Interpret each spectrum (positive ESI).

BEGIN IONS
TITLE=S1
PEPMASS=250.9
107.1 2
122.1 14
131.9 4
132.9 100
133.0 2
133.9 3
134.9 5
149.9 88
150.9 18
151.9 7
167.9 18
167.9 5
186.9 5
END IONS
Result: Reads as inorganic or metal-containing ion. Retention time: 0.0 min.

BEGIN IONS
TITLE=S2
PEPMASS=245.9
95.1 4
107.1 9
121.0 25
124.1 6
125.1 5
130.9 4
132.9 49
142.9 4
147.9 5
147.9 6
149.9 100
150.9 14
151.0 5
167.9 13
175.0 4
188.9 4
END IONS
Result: Reads as inorganic or metal-containing ion. Retention time: 0.0 min.

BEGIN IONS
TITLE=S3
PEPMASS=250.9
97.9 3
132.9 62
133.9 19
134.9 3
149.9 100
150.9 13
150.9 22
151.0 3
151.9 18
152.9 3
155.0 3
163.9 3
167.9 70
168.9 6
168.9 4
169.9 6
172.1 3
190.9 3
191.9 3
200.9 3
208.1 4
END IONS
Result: Reads as inorganic or metal-containing ion. Retention time: 0.1 min.

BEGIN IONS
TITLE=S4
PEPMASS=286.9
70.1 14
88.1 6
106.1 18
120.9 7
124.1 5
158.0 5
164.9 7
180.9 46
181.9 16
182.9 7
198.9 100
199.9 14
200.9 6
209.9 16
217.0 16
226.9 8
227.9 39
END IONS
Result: Reads as inorganic or metal-containing ion. Retention time: 0.1 min.

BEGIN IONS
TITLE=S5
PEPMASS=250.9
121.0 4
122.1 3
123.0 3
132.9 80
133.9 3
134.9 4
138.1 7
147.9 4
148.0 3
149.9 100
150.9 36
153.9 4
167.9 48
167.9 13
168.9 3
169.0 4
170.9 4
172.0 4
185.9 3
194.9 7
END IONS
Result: Reads as inorganic or metal-containing ion. Retention time: 0.1 min.

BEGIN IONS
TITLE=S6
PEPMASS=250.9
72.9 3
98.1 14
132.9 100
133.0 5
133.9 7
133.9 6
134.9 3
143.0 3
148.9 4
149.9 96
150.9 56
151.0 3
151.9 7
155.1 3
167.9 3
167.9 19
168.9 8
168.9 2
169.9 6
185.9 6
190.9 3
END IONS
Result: Reads as inorganic or metal-containing ion. Retention time: 0.1 min.

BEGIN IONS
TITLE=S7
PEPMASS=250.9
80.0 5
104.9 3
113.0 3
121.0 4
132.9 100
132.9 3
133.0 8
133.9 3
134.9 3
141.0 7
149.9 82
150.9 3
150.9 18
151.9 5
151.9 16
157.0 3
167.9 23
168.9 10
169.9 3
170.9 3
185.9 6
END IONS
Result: Reads as inorganic or metal-containing ion. Retention time: 0.1 min.

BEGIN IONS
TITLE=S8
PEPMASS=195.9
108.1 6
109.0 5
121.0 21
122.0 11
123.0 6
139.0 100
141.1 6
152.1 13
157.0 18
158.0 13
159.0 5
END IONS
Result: Reads as inorganic or metal-containing ion. This scan alone may not settle the call. Retention time: 0.1 min.
